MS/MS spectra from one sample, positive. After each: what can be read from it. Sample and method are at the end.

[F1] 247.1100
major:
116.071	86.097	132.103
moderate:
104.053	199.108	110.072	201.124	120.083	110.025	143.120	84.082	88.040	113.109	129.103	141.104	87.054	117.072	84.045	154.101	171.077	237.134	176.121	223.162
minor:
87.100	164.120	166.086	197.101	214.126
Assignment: [M+H]+ of C10H18N2O3S; a weak lead is Methionylproline, CSCCC(N)C(=O)N1CCCC1C(=O)O or something close to it. Class: Carboxylic acids and derivatives. A better scan would help confirm this. (p = 0.63). It comes off at 88 s.
Chance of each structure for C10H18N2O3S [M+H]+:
- Methionylproline, CSCCC(N)C(=O)N1CCCC1C(=O)O 0.63
- not listed 0.37
Annotated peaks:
- 201.124 C9H17N2O3+ (CH2S lost)
- 199.108 C9H15N2O3+ (CH4S lost)
- 171.077 C7H11N2O3+ (C3H8S lost)
- 166.086 C9H12NO2+ (CH7NOS lost)
- 116.071 C5H10NO2+ (C5H9NOS lost)
- 104.053 C4H10NS+ (C6H9NO3 lost)
- 88.040 C3H6NO2+ (C7H13NOS lost)
- 86.097 C5H12N+ (C5H7NO3S lost)
- 84.082 C5H10N+ (C5H9NO3S lost)
- 84.045 C4H6NO+ (C6H13NO2S lost)

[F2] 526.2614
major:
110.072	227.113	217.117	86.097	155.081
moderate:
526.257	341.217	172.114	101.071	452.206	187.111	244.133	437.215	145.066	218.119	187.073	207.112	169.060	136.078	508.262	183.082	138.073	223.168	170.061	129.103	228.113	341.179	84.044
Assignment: C22H36N7O8+; most likely C22H35N7O8 as [M+H]+. No structure assigned. Class: Polypeptides. A better scan would help confirm this. (p = 0.87). It comes off at 94 s.
Chance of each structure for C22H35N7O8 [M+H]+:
- CCC(C)C(NC(=O)CNC(=O)C(N)CCC(=O)O)C(=O)NC(Cc1cnc[nH]1)C(=O)NC(C)C(=O)O (in silico) 0.11
- CC(C)CC(NC(=O)CNC(=O)C(N)CCC(=O)O)C(=O)NC(Cc1cnc[nH]1)C(=O)NC(C)C(=O)O 0.06
- not listed 0.83
Annotated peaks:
- 437.215 C19H29N6O6+ (C3H7NO2 lost)
- 341.179 C10H25N6O7+ (C12H11NO lost)
- 244.133 C15H18NO2+
- 207.112 C11H15N2O2+
- 187.073 C8H7N6+
- 170.061 C11H8NO+
- 169.060 C7H9N2O3+
- 155.081 C7H11N2O2+
- 145.066 C10H9O+
- 129.103 C6H13N2O+
- 110.072 C5H8N3+
- 101.071 C4H9N2O+
- 86.097 C5H12N+
- 84.044 C4H6NO+

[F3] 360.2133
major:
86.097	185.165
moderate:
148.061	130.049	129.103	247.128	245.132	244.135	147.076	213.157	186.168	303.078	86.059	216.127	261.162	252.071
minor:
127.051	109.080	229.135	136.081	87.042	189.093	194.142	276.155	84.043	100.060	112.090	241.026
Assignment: [M+H]+ of C16H29N3O6; a weak lead is Leu-Val-Glu, CC(C)CC(N)C(=O)NC(C(=O)NC(CCC(=O)O)C(=O)O)C(C)C or something close to it. (p = 0.52). It comes off at 98 s.
Chance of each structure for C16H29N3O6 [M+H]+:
- Leu-Val-Glu, CC(C)CC(N)C(=O)NC(C(=O)NC(CCC(=O)O)C(=O)O)C(C)C 0.29
- Ile-Val-Glu, CCC(C)C(N)C(=O)NC(C(=O)NC(CCC(=O)O)C(=O)O)C(C)C 0.13
- not listed 0.58
Annotated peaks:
- 247.128 C10H19N2O5+ (C6H11NO lost)
- 229.135 C14H17N2O+ (C2H13NO5 lost)
- 185.165 C10H21N2O+ (C6H9NO5 lost)
- 148.061 C5H10NO4+
- 147.076 C5H11N2O3+
- 130.049 C5H8NO3+
- 129.103 C6H13N2O+
- 86.097 C5H12N+
- 86.059 C4H8NO+

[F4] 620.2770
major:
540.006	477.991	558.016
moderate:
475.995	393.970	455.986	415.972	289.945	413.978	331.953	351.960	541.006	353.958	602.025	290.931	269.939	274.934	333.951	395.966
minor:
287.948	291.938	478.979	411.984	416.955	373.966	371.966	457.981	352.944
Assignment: The ion is C25H42N5O13+. A better scan would help confirm this. Some main peaks are unassigned, so the spectrum may be mixed. It comes off at 96 s.

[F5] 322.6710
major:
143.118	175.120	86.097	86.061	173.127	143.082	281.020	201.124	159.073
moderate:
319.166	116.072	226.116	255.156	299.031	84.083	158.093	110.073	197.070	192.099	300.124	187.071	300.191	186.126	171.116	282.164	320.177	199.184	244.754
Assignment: By mass alone: 86.097 C5H12N+, 86.061 C4H8NO+. Commonly read as 86.097 (leucine or isoleucine immonium), though other structures fit. Formula: undetermined. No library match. It comes off at 89 s.

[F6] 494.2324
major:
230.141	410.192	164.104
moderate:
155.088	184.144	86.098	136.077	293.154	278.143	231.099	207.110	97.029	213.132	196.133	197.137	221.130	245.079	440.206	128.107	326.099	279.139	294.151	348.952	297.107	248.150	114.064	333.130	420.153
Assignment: Ion formula probably C20H36N3O11+. A better scan would help confirm this. (p = 0.72). It comes off at 101 s.
Annotated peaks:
- 410.192 C19H28N3O7+ (CH8O4 lost)
- 333.130 C13H21N2O8+ (C7H15NO3 lost)
- 248.150 C11H22NO5+
- 245.079 C12H11N3O3+•
- 231.099 C9H15N2O5+
- 230.141 C14H18N2O+•
- 196.133 C11H18NO2+
- 184.144 C9H18N3O+
- 164.104 C5H14N3O3+
- 128.107 C7H14NO+
- 97.029 C5H5O2+

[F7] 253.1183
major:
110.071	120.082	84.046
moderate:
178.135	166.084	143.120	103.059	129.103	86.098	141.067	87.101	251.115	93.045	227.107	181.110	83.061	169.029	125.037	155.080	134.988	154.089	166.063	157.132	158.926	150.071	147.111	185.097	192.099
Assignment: The ion is C12H17N2O4+. A better scan would help confirm this. It comes off at 100 s.

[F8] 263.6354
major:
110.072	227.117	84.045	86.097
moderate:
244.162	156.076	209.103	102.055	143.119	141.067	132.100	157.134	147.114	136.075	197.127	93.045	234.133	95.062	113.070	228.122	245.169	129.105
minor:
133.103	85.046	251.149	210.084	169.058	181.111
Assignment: Formula: undetermined. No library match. It comes off at 92 s.

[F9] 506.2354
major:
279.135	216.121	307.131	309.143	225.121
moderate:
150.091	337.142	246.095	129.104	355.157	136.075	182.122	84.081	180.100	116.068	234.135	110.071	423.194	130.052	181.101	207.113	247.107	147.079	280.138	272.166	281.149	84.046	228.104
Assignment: C21H36N3O11+; most likely C21H35N3O11 as [M+H]+. No structure assigned. (p = 0.70). It comes off at 88 s.
Chance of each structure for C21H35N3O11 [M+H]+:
- CC(C)C(NCC(=O)C(O)C(O)C(O)CO)C(=O)NC(CCC(=O)O)C(=O)N1CCCC1C(=O)O (in silico) 0.13
- not listed 0.87
Annotated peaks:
- 309.143 C15H21N2O5+ (C6H15NO6 lost)
- 281.149 C14H21N2O4+
- 279.135 C14H19N2O4+
- 247.107 C13H15N2O3+
- 234.135 C10H20NO5+
- 207.113 C11H15N2O2+
- 181.101 C14H13+
- 150.091 C9H12NO+
- 147.079 C8H9N3+•
- 136.075 C8H10NO+
- 130.052 C8H6N2+•
- 110.071 C5H8N3+
- 84.081 C5H10N+

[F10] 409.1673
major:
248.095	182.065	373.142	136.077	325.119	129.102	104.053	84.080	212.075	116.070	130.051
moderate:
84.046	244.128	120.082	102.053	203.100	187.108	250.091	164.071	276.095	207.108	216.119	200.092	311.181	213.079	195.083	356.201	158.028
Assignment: By mass alone: 130.051 C5H8NO3+, 120.082 C8H10N+, 84.080 C5H10N+. Commonly read as 120.082 (phenylalanine immonium), 84.080 (lysine or pipecolate immonium), though other structures fit. Formula: undetermined. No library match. It comes off at 94 s.

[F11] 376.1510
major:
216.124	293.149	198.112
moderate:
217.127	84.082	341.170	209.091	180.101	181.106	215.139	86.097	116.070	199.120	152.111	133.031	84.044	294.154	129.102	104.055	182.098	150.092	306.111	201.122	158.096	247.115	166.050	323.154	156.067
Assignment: By mass alone: 158.096 C11H12N+, 150.092 C9H12NO+, 116.070 C5H10NO2+, 84.082 C5H10N+, 84.044 C4H6NO+. Commonly read as 84.082 (lysine or pipecolate immonium), though other structures fit. Formula: undetermined. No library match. It comes off at 90 s.

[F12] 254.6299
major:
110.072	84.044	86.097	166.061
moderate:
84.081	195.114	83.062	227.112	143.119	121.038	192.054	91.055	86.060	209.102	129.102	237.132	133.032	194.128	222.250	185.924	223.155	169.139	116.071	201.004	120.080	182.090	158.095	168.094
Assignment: Formula: undetermined. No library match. It comes off at 93 s.

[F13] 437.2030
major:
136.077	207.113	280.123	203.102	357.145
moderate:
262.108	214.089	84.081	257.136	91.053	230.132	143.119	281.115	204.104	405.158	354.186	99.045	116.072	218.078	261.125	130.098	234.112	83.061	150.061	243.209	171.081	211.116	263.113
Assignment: Ion formula probably C20H29N4O7+. It comes off at 93 s.

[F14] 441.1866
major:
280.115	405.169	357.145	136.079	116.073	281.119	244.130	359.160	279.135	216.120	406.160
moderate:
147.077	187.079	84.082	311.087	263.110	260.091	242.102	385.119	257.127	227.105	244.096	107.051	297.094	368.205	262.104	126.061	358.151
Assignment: C20H29N2O9+; most likely C20H28N2O9 as [M+H]+. No structure assigned. Class: Carboxylic acids and derivatives. A better scan would help confirm this. (p = 0.89). It comes off at 89 s.
Chance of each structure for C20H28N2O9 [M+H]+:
- O=C(CNC(Cc1ccc(O)cc1)C(=O)N1CCCC1C(=O)O)C(O)C(O)C(O)CO (in silico) 0.06
- O=C(O)C1CCCN1C(=O)C(Cc1ccc(O)cc1)NCC1(O)OC(CO)C(O)C1O (in silico) 0.05
- not listed 0.89
Annotated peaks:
- 359.160 C19H23N2O5+ (CH6O4 lost)
- 358.151 C16H24NO8+ (C4H5NO lost)
- 357.145 C19H21N2O5+ (CH8O4 lost)
- 311.087 C13H15N2O7+ (C7H14O2 lost)
- 297.094 C9H17N2O9+ (C11H12 lost)
- 279.135 C14H19N2O4+ (C6H10O5 lost)
- 260.091 C14H14NO4+ (C6H15NO5 lost)
- 257.127 C15H17N2O2+ (C5H12O7 lost)
- 244.096 C14H14NO3+ (C6H15NO6 lost)
- 242.102 C11H16NO5+ (C9H13NO4 lost)
- 227.105 C15H15O2+
- 147.077 C5H11N2O3+
- 84.082 C5H10N+

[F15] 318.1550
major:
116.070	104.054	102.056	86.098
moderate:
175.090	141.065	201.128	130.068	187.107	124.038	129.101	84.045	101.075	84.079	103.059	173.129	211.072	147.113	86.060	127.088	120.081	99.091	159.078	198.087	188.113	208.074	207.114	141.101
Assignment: Ion formula probably C14H24NO7+. The call may need more than this one scan. It comes off at 95 s.

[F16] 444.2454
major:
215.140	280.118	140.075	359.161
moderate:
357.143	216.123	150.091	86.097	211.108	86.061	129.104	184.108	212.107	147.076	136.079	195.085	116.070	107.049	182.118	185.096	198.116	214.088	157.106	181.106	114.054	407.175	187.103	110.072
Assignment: C19H34N5O7+; most likely C19H33N5O7 as [M+H]+. No structure assigned. A better scan would help confirm this. (p = 0.91). It comes off at 101 s.
Chance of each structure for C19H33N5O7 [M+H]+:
- CC(C)C(NC(=O)C1CCCN1C(=O)C(NC(=O)C(N)CCC(N)=O)C(C)O)C(=O)O (in silico) 0.12
- not listed 0.88
Annotated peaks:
- 280.118 C14H18NO5+ (C5H16N4O2 lost)
- 215.140 C13H17N3+•
- 212.107 C14H14NO+
- 211.108 C10H15N2O3+
- 185.096 C13H13O+
- 184.108 C8H14N3O2+
- 182.118 C10H16NO2+
- 181.106 C7H17O5+
- 150.091 C9H12NO+
- 147.076 C5H11N2O3+
- 116.070 C5H10NO2+
- 107.049 C7H7O+
- 86.097 C5H12N+

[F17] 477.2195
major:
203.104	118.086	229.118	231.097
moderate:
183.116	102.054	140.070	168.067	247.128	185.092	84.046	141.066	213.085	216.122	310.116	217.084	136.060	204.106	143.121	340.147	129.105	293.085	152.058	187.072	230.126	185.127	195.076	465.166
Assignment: Probably not a sample metabolite as such: magnesium adduct ion, MgC15H39N3O10S+. (p = 0.54). It comes off at 91 s.

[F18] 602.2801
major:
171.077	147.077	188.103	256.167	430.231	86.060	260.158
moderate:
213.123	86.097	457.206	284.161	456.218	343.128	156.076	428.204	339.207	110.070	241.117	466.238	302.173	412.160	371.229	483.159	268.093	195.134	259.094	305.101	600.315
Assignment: C24H40N7O11+; most likely C24H39N7O11 as [M+H]+. No structure assigned. Class: Carboxylic acids and derivatives. A better scan would help confirm this. (p = 0.88). It comes off at 99 s.
Annotated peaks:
- 483.159 C21H27N2O11+ (C3H13N5 lost)
- 412.160 C19H26NO9+ (C5H14N6O2 lost)
- 343.128 C15H21NO8+•
- 339.207 C21H27N2O2+
- 259.094 C11H11N6O2+
- 213.123 C10H17N2O3+
- 188.103 C7H14N3O3+
- 171.077 C7H11N2O3+
- 156.076 C6H10N3O2+
- 147.077 C5H11N2O3+
- 110.070 C5H8N3+
- 86.097 C5H12N+
- 86.060 C4H8NO+

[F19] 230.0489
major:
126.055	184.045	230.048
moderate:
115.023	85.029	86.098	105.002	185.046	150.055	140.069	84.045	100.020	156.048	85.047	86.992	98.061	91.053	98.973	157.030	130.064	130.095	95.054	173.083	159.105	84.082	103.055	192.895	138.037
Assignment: C9H12NO4S+; most likely C9H11NO4S as [M+H]+. No structure assigned. It comes off at 88 s.

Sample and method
Organism: Prevotella timonensis
Acquired on: maXis
Run details: extract: methanol; strain: Prevotella timonensis CRIS 5C_B1; material: bacterial culture; medium: reinforced clostridial medium with bile salts; method: polar C18 reverse phase, positive ESI, maXis Q-ToF; time: 72 h anaerobic incubation
Data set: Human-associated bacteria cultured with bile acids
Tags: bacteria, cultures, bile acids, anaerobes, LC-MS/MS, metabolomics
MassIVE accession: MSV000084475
